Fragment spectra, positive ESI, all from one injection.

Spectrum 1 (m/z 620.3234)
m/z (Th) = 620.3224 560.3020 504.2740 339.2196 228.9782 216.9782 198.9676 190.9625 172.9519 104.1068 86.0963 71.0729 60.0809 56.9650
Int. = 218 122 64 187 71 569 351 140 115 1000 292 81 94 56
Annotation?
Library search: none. No formula scored well. Neutral losses: C2H4O2 to 560.3020. Low-mass fragments fit 104.1068 C5H14NO+, 86.0963 C5H12N+, 60.0809 C3H10N+. Collision energy 27.5.

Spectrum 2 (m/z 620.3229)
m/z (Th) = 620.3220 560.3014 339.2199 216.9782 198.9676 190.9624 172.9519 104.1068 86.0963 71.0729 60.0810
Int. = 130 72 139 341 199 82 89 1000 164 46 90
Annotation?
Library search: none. No formula scored well. Low-mass fragments fit 104.1068 C5H14NO+, 86.0963 C5H12N+, 60.0810 C3H10N+. Collision energy 27.5.

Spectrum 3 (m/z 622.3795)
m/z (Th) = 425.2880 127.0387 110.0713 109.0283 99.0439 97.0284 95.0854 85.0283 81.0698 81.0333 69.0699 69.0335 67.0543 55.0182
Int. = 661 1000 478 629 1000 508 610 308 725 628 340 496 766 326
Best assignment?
Tentatively CCCCCC=CCC=CCCCCCCCC(=O)OCC1OC(OC2OC(CO)C(O)C(O)C2O)C(O)C(O)C1O or a related isomer (C30H52O12, [M+NH4]+). Collision energy 27.5.
Candidates for C30H52O12 [M+NH4]+, with the chance of each: 0.06 CCCCCC=CCC=CCCCCCCCC(=O)OCC1(OC2OC(CO)C(O)C(O)C2O)OC(CO)C(O)C1O | 0.06 CCCCCC=CCC=CCCCCCCCC(=O)OCC1OC(OC2(CO)OC(CO)C(O)C2O)C(O)C(O)C1O | 0.03 CCCCCC=CCC=CCCCCCCCC(=O)OCC1OC(CO)(OC2OC(CO)C(O)C(O)C2O)C(O)C1O | 0.03 CCCCCC=CCC=CCCCCCCCC(=O)OCC1OC(OC2OC(CO)C(O)C(O)C2O)C(O)C(O)C1O | 0.82 none of these
Peak formulas, by exact mass: 425.2880 = C24H41O6+ | 127.0387 = C6H7O3+ | 109.0283 = C6H5O2+ | 99.0439 = C5H7O2+ | 97.0284 = C5H5O2+ | 95.0854 = C7H11+ | 85.0283 = C4H5O2+ | 81.0698 = C6H9+ | 81.0333 = C5H5O+ | 69.0699 = C5H9+ | 69.0335 = C4H5O+ | 67.0543 = C5H7+ | 55.0182 = C3H3O+

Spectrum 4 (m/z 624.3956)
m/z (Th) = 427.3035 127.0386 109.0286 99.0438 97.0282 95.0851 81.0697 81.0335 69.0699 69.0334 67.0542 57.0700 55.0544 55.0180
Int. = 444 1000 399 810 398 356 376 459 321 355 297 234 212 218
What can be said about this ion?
Tentatively CCCCCCCCC=CCCCCCCCC(=O)OCC1OC(OC2OC(CO)C(O)C(O)C2O)C(O)C(O)C1O or a related isomer (C30H54O12, [M+NH4]+). Collision energy 27.5.
Peak formulas, by exact mass: 427.3035 = C24H43O6+ | 127.0386 = C6H7O3+ | 109.0286 = C6H5O2+ | 99.0438 = C5H7O2+ | 97.0282 = C5H5O2+ | 95.0851 = C7H11+ | 81.0697 = C6H9+ | 81.0335 = C5H5O+ | 69.0699 = C5H9+ | 69.0334 = C4H5O+ | 67.0542 = C5H7+ | 57.0700 = C4H9+ | 55.0544 = C4H7+ | 55.0180 = C3H3O+

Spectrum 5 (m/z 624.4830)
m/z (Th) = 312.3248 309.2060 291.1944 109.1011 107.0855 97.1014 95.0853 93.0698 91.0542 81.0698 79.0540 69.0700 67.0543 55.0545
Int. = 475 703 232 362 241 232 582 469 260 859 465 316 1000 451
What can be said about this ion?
Ion formula probably C36H66NO7+. Collision energy 27.5.
Peak formulas, by exact mass: 312.3248 = C20H42NO+ | 309.2060 = C18H29O4+ | 291.1944 = C18H27O3+ | 109.1011 = C8H13+ | 107.0855 = C8H11+ | 97.1014 = C7H13+ | 95.0853 = C7H11+ | 93.0698 = C7H9+ | 91.0542 = C7H7+ | 81.0698 = C6H9+ | 79.0540 = C6H7+ | 69.0700 = C5H9+ | 67.0543 = C5H7+ | 55.0545 = C4H7+

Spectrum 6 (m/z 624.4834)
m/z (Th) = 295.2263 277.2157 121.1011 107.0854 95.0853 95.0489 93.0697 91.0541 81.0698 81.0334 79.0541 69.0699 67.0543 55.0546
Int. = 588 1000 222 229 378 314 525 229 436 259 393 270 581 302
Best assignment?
Likely formula C36H62O7 ([M+NH4]+, ion C36H66NO7+). Collision energy 27.5.
Candidates for C36H62O7 [M+NH4]+, with the chance of each: 0.08 CCCCCC1OC1CC1OC1CCCCCCCC(=O)OC(=O)CCCCCCCC1OC1CC1OC1CCCCC (in silico) | 0.03 CCCCCC1OC1CC=CCCCCCCCC(=O)OOOC(=O)CCCCCCCC=CCC1OC1CCCCC (in silico) | 0.89 none of these
Peak formulas, by exact mass: 295.2263 = C18H31O3+ | 277.2157 = C18H29O2+ | 121.1011 = C9H13+ | 107.0854 = C8H11+ | 95.0853 = C7H11+ | 95.0489 = C6H7O+ | 93.0697 = C7H9+ | 91.0541 = C7H7+ | 81.0698 = C6H9+ | 81.0334 = C5H5O+ | 79.0541 = C6H7+ | 69.0699 = C5H9+ | 67.0543 = C5H7+ | 55.0546 = C4H7+

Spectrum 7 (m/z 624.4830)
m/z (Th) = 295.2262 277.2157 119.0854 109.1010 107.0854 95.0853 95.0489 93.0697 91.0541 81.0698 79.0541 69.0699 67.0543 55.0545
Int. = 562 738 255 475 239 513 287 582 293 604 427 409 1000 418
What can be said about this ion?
Likely formula C36H62O7 ([M+NH4]+, ion C36H66NO7+). Collision energy 27.5.
Candidates for C36H62O7 [M+NH4]+, with the chance of each: 0.08 CCCCCC1OC1CC1OC1CCCCCCCC(=O)OC(=O)CCCCCCCC1OC1CC1OC1CCCCC (in silico) | 0.03 CCCCCC1OC1CC=CCCCCCCCC(=O)OOOC(=O)CCCCCCCC=CCC1OC1CCCCC (in silico) | 0.89 none of these
Peak formulas, by exact mass: 295.2262 = C18H31O3+ | 277.2157 = C18H29O2+ | 119.0854 = C9H11+ | 109.1010 = C8H13+ | 107.0854 = C8H11+ | 95.0853 = C7H11+ | 95.0489 = C6H7O+ | 93.0697 = C7H9+ | 91.0541 = C7H7+ | 81.0698 = C6H9+ | 79.0541 = C6H7+ | 69.0699 = C5H9+ | 67.0543 = C5H7+ | 55.0545 = C4H7+

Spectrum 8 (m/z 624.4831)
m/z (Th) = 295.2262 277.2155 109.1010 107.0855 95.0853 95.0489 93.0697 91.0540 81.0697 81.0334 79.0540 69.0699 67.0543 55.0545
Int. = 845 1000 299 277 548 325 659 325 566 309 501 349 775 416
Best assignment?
Likely formula C36H62O7 ([M+NH4]+, ion C36H66NO7+). Collision energy 27.5.
Candidates for C36H62O7 [M+NH4]+, with the chance of each: 0.08 CCCCCC1OC1CC1OC1CCCCCCCC(=O)OC(=O)CCCCCCCC1OC1CC1OC1CCCCC (in silico) | 0.03 CCCCCC1OC1CC=CCCCCCCCC(=O)OOOC(=O)CCCCCCCC=CCC1OC1CCCCC (in silico) | 0.89 none of these
Peak formulas, by exact mass: 295.2262 = C18H31O3+ | 277.2155 = C18H29O2+ | 109.1010 = C8H13+ | 107.0855 = C8H11+ | 95.0853 = C7H11+ | 95.0489 = C6H7O+ | 93.0697 = C7H9+ | 91.0540 = C7H7+ | 81.0697 = C6H9+ | 81.0334 = C5H5O+ | 79.0540 = C6H7+ | 69.0699 = C5H9+ | 67.0543 = C5H7+ | 55.0545 = C4H7+

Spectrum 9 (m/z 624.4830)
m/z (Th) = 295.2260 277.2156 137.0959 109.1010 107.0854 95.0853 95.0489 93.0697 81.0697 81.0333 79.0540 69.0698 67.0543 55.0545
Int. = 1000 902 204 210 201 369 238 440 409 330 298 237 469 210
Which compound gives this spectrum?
Likely formula C36H62O7 ([M+NH4]+, ion C36H66NO7+). Collision energy 27.5.
Candidates for C36H62O7 [M+NH4]+, with the chance of each: 0.08 CCCCCC1OC1CC1OC1CCCCCCCC(=O)OC(=O)CCCCCCCC1OC1CC1OC1CCCCC (in silico) | 0.03 CCCCCC1OC1CC=CCCCCCCCC(=O)OOOC(=O)CCCCCCCC=CCC1OC1CCCCC (in silico) | 0.89 none of these
Peak formulas, by exact mass: 295.2260 = C18H31O3+ | 277.2156 = C18H29O2+ | 137.0959 = C9H13O+ | 109.1010 = C8H13+ | 107.0854 = C8H11+ | 95.0853 = C7H11+ | 95.0489 = C6H7O+ | 93.0697 = C7H9+ | 81.0697 = C6H9+ | 81.0333 = C5H5O+ | 79.0540 = C6H7+ | 69.0698 = C5H9+ | 67.0543 = C5H7+ | 55.0545 = C4H7+

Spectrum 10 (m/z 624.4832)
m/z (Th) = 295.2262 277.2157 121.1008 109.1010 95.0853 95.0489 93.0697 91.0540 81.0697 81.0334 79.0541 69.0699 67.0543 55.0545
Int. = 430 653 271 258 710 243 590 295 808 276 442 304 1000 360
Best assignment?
Likely formula C36H62O7 ([M+NH4]+, ion C36H66NO7+). Collision energy 27.5.
Candidates for C36H62O7 [M+NH4]+, with the chance of each: 0.08 CCCCCC1OC1CC1OC1CCCCCCCC(=O)OC(=O)CCCCCCCC1OC1CC1OC1CCCCC (in silico) | 0.03 CCCCCC1OC1CC=CCCCCCCCC(=O)OOOC(=O)CCCCCCCC=CCC1OC1CCCCC (in silico) | 0.89 none of these
Peak formulas, by exact mass: 295.2262 = C18H31O3+ | 277.2157 = C18H29O2+ | 121.1008 = C9H13+ | 109.1010 = C8H13+ | 95.0853 = C7H11+ | 95.0489 = C6H7O+ | 93.0697 = C7H9+ | 91.0540 = C7H7+ | 81.0697 = C6H9+ | 81.0334 = C5H5O+ | 79.0541 = C6H7+ | 69.0699 = C5H9+ | 67.0543 = C5H7+ | 55.0545 = C4H7+

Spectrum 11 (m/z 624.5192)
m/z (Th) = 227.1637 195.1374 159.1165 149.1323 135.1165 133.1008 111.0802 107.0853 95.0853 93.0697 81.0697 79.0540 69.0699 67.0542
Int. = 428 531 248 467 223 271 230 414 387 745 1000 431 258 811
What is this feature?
Ion formula probably C37H70NO6+. Collision energy 27.5.
Peak formulas, by exact mass: 227.1637 = C13H23O3+ | 195.1374 = C12H19O2+ | 159.1165 = C12H15+ | 149.1323 = C11H17+ | 135.1165 = C10H15+ | 133.1008 = C10H13+ | 111.0802 = C7H11O+ | 107.0853 = C8H11+ | 95.0853 = C7H11+ | 93.0697 = C7H9+ | 81.0697 = C6H9+ | 79.0540 = C6H7+ | 69.0699 = C5H9+ | 67.0542 = C5H7+

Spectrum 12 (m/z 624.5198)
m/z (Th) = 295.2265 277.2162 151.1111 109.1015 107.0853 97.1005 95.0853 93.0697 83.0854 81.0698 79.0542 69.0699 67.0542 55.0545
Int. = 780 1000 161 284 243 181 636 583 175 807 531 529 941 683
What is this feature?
Ion formula probably C37H70NO6+. Collision energy 27.5.
Peak formulas, by exact mass: 295.2265 = C18H31O3+ | 277.2162 = C18H29O2+ | 151.1111 = C10H15O+ | 109.1015 = C8H13+ | 107.0853 = C8H11+ | 97.1005 = C7H13+ | 95.0853 = C7H11+ | 93.0697 = C7H9+ | 83.0854 = C6H11+ | 81.0698 = C6H9+ | 79.0542 = C6H7+ | 69.0699 = C5H9+ | 67.0542 = C5H7+ | 55.0545 = C4H7+

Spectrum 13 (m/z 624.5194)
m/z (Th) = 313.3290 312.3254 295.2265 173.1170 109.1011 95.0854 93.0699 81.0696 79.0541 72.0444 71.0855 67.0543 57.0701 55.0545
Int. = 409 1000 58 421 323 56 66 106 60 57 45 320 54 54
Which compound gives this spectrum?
Ion formula probably C37H70NO6+. Collision energy 27.5.
Peak formulas, by exact mass: 312.3254 = C20H42NO+ | 295.2265 = C18H31O3+ | 173.1170 = C9H17O3+ | 109.1011 = C8H13+ | 95.0854 = C7H11+ | 93.0699 = C7H9+ | 81.0696 = C6H9+ | 79.0541 = C6H7+ | 72.0444 = C3H6NO+ | 71.0855 = C5H11+ | 67.0543 = C5H7+ | 57.0701 = C4H9+ | 55.0545 = C4H7+

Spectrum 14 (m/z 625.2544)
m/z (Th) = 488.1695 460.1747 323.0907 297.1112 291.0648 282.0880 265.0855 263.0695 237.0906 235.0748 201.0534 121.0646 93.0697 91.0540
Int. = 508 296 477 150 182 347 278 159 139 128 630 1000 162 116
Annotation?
Tentatively Cannabisin D, COc1cc(C2c3cc(O)c(OC)cc3C=C(C(=O)NCCc3ccc(O)cc3)C2C(=O)NCCc2ccc(O)cc2)ccc1O or a related isomer (C36H36N2O8, [M+H]+). Collision energy 27.5.
Candidates for C36H36N2O8 [M+H]+, with the chance of each: 0.32 Cannabisin D, COc1cc(C2c3cc(O)c(OC)cc3C=C(C(=O)NCCc3ccc(O)cc3)C2C(=O)NCCc2ccc(O)cc2)ccc1O | 0.08 COc1cc(C2c3cc(O)c(OC)cc3C(=CC(=O)NCCc3ccc(O)cc3)C2C(=O)NCCc2ccc(O)cc2)ccc1O | 0.06 Grossamide or its isomer, COc1cc(C2Oc3c(OC)cc(C=CC(=O)NCCc4ccc(O)cc4)cc3C2C(=O)NCCc2ccc(O)cc2)ccc1O | 0.03 Heliotropamide, COc1cc(C=C2C(=O)N(CCc3ccc(O)cc3)C(c3ccc(O)c(OC)c3)C2C(=O)NCCc2ccc(O)cc2)ccc1O | 0.03 COc1cc(C=C(C(=O)NCCc2ccc(O)cc2)C(=Cc2ccc(O)c(OC)c2)C(=O)NCCc2ccc(O)cc2)ccc1O | 0.48 none of these
Peak formulas, by exact mass: 488.1695 = C28H26NO7+ | 460.1747 = C27H26NO6+ | 323.0907 = C19H15O5+ | 297.1112 = C18H17O4+ | 291.0648 = C18H11O4+ | 282.0880 = C17H14O4+• | 265.0855 = C17H13O3+ | 263.0695 = C17H11O3+ | 237.0906 = C16H13O2+ | 235.0748 = C16H11O2+ | 201.0534 = C12H9O3+ | 121.0646 = C8H9O+ | 93.0697 = C7H9+ | 91.0540 = C7H7+

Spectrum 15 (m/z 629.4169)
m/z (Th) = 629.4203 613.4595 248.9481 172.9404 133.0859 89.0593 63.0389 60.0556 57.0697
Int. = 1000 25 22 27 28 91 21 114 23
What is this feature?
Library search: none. No formula scored well. Low-mass fragments fit 133.0859 C6H13O3+, 89.0593 C4H9O2+, 57.0697 C4H9+. Collision energy 27.5.

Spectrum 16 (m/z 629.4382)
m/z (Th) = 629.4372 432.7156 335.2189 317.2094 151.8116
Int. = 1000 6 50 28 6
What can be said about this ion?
Ion formula probably C36H62NaO7+. Collision energy 27.5.
Peak formulas, by exact mass: 629.4372 = C36H62NaO7+ (precursor) | 335.2189 = C18H32NaO4+

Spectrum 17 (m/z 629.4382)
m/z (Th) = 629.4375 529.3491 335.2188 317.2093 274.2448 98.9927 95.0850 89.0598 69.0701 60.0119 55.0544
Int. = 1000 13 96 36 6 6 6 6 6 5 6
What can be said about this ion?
Likely formula C36H62O7 ([M+Na]+, ion C36H62NaO7+). Collision energy 27.5.
Candidates for C36H62O7 [M+Na]+, with the chance of each: 0.09 CCCCCC1OC1CC=CCCCCCCCC(=O)OOC(=O)CCCCCCCC1OC1CC1OC1CCCCC (in silico) | 0.07 CCCCCC1OC1CC=CCCCCCCCC(=O)OOOC(=O)CCCCCCCC=CCC1OC1CCCCC (in silico) | 0.84 none of these
Peak formulas, by exact mass: 629.4375 = C36H62NaO7+ (precursor) | 529.3491 = C30H50NaO6+ | 335.2188 = C18H32NaO4+ | 317.2093 = C18H30NaO3+ | 95.0850 = C7H11+ | 69.0701 = C5H9+ | 55.0544 = C4H7+

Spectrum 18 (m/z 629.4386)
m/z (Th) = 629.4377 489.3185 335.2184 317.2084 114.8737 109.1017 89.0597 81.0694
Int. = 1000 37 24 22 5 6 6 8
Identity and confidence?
Ion formula probably C36H62NaO7+. Collision energy 27.5.
Peak formulas, by exact mass: 629.4377 = C36H62NaO7+ (precursor) | 489.3185 = C27H46NaO6+ | 335.2184 = C18H32NaO4+ | 317.2084 = C18H30NaO3+ | 109.1017 = C8H13+ | 81.0694 = C6H9+

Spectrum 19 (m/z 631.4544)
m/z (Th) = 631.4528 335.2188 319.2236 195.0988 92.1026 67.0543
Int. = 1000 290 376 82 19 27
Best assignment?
Likely formula C36H64O7 ([M+Na]+, ion C36H64NaO7+). Collision energy 27.5.
Peak formulas, by exact mass: 631.4528 = C36H64NaO7+ (precursor) | 335.2188 = C18H32NaO4+ | 319.2236 = C18H32NaO3+ | 195.0988 = C9H16NaO3+ | 67.0543 = C5H7+

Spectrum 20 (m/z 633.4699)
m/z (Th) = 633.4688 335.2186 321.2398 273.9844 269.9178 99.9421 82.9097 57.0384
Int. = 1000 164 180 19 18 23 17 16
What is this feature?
Likely formula C36H66O7 ([M+Na]+, ion C36H66NaO7+). Collision energy 27.5.
Candidates for C36H66O7 [M+Na]+, with the chance of each: 0.14 CCCCCCC(O)CC=CCCCCCCCC(=O)OOOC(=O)CCCCCCCC=CCC(O)CCCCCC | 0.04 CCCCCC=CCC(O)C(O)CCCCCCCC(=O)OOC(=O)CCCCCCCC=CCC(O)CCCCCC (in silico) | 0.03 CCCCCCC(O)CC=CCCCCCCCC(=O)OC(CCCCCCCCC(=O)O)CCCCCCCC(=O)O (in silico) | 0.79 none of these
Peak formulas, by exact mass: 633.4688 = C36H66NaO7+ (precursor) | 335.2186 = C18H32NaO4+ | 321.2398 = C18H34NaO3+

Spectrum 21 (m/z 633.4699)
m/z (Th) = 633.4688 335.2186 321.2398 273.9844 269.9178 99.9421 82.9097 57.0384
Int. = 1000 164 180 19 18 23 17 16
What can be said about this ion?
Likely formula C36H66O7 ([M+Na]+, ion C36H66NaO7+). Collision energy 27.5.
Candidates for C36H66O7 [M+Na]+, with the chance of each: 0.14 CCCCCCC(O)CC=CCCCCCCCC(=O)OOOC(=O)CCCCCCCC=CCC(O)CCCCCC | 0.04 CCCCCC=CCC(O)C(O)CCCCCCCC(=O)OOC(=O)CCCCCCCC=CCC(O)CCCCCC (in silico) | 0.03 CCCCCCC(O)CC=CCCCCCCCC(=O)OC(CCCCCCCCC(=O)O)CCCCCCCC(=O)O (in silico) | 0.79 none of these
Peak formulas, by exact mass: 633.4688 = C36H66NaO7+ (precursor) | 335.2186 = C18H32NaO4+ | 321.2398 = C18H34NaO3+

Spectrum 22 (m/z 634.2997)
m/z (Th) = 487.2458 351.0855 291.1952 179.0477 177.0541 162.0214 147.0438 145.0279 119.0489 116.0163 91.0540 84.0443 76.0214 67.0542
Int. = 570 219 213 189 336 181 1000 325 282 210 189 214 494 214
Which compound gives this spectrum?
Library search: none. No formula scored well. Low-mass fragments fit 91.0540 C7H7+, 84.0443 C4H6NO+, 67.0542 C5H7+. Collision energy 27.5.

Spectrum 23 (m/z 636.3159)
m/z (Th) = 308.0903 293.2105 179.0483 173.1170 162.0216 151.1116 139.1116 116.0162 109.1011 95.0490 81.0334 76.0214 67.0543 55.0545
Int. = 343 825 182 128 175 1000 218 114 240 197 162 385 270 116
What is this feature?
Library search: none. No formula scored well. Low-mass fragments fit 173.1170 C9H17O3+, 151.1116 C10H15O+, 139.1116 C9H15O+, 109.1011 C8H13+, 95.0490 C6H7O+, 81.0334 C5H5O+, 67.0543 C5H7+, 55.0545 C4H7+. Collision energy 27.5.

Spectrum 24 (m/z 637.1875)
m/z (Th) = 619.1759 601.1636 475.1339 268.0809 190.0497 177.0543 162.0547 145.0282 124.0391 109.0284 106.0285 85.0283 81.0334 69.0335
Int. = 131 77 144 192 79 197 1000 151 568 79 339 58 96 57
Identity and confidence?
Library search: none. Ranked ion formulas (unconfirmed): C28H33N2O15+ (score 0.79, explains 100%). Assuming C28H33N2O15+: peaks explained: 619.1759 C28H31N2O14+, 601.1636 C28H29N2O13+, 475.1339 C22H23N2O10+, 268.0809 C12H14NO6+, 190.0497 C10H8NO3+, 177.0543 C10H9O3+, 162.0547 C9H8NO2+, 145.0282 C9H5O2+, 124.0391 C6H6NO2+, 109.0284 C6H5O2+, 106.0285 C6H4NO+, 85.0283 C4H5O2+, 81.0334 C5H5O+, 69.0335 C4H5O+. Neutral losses: H2O to 619.1759, C6H10O5 to 475.1339. Collision energy 27.5.

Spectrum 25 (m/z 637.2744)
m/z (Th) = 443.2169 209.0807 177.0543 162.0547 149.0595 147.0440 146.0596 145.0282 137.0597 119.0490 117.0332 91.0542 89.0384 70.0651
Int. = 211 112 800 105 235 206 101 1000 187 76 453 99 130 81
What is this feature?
Likely formula C34H40N2O10 ([M+H]+, ion C34H41N2O10+). Collision energy 27.5.
Peak formulas, by exact mass: 443.2169 = C24H31N2O6+ | 209.0807 = C11H13O4+ | 177.0543 = C10H9O3+ | 162.0547 = C9H8NO2+ | 149.0595 = C9H9O2+ | 147.0440 = C9H7O2+ | 146.0596 = C9H8NO+ | 145.0282 = C9H5O2+ | 137.0597 = C8H9O2+ | 119.0490 = C8H7O+ | 117.0332 = C8H5O+ | 91.0542 = C7H7+ | 89.0384 = C7H5+ | 70.0651 = C4H8N+

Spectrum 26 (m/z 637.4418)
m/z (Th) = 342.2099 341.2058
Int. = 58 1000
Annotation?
Ion formula probably C35H61N2O8+. Collision energy 27.5.
Peak formulas, by exact mass: 341.2058 = C17H29N2O5+

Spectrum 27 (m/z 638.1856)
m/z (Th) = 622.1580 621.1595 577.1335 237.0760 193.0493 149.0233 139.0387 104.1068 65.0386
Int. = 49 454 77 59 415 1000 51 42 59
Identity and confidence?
Likely formula C32H28O13 ([M+NH4]+, ion C32H32NO13+). Collision energy 27.5.
Candidates for C32H28O13 [M+NH4]+, with the chance of each: 0.49 O=C1OCCOCCOC(=O)c2ccc(cc2)C(=O)OCCOC(=O)c2ccc(cc2)C(=O)OCCOC(=O)c2ccc1cc2 | 0.51 none of these
Peak formulas, by exact mass: 621.1595 = C32H29O13+ | 577.1335 = C30H25O12+ | 237.0760 = C12H13O5+ | 193.0493 = C10H9O4+ | 149.0233 = C8H5O3+ | 139.0387 = C7H7O3+ | 65.0386 = C5H5+

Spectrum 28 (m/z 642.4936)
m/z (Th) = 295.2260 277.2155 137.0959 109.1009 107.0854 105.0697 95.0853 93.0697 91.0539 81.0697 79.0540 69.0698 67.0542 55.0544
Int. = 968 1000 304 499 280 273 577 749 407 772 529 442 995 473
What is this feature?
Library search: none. Ranked ion formulas (unconfirmed): C36H68NO8+ (score 0.87, explains 100%). Assuming C36H68NO8+: fragments: 295.2260 C18H31O3+, 277.2155 C18H29O2+, 137.0959 C9H13O+, 109.1009 C8H13+, 107.0854 C8H11+, 105.0697 C8H9+, 95.0853 C7H11+, 93.0697 C7H9+, 91.0539 C7H7+, 81.0697 C6H9+, 79.0540 C6H7+, 69.0698 C5H9+, 67.0542 C5H7+, 55.0544 C4H7+. Collision energy 27.5.

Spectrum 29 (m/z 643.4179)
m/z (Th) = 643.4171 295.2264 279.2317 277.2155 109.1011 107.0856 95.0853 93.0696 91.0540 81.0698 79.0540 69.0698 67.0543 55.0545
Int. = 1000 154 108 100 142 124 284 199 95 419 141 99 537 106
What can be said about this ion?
Ion formula probably C36H60NaO8+. Collision energy 27.5.
Peak formulas, by exact mass: 643.4171 = C36H60NaO8+ (precursor) | 295.2264 = C18H31O3+ | 279.2317 = C18H31O2+ | 277.2155 = C18H29O2+ | 109.1011 = C8H13+ | 107.0856 = C8H11+ | 95.0853 = C7H11+ | 93.0696 = C7H9+ | 91.0540 = C7H7+ | 81.0698 = C6H9+ | 79.0540 = C6H7+ | 69.0698 = C5H9+ | 67.0543 = C5H7+ | 55.0545 = C4H7+

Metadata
Study organism: Zea mays
Mass spectrometer: Q Exactive
Study: Reference metabolome of Zea mays, several tissues, redundant spectra removed
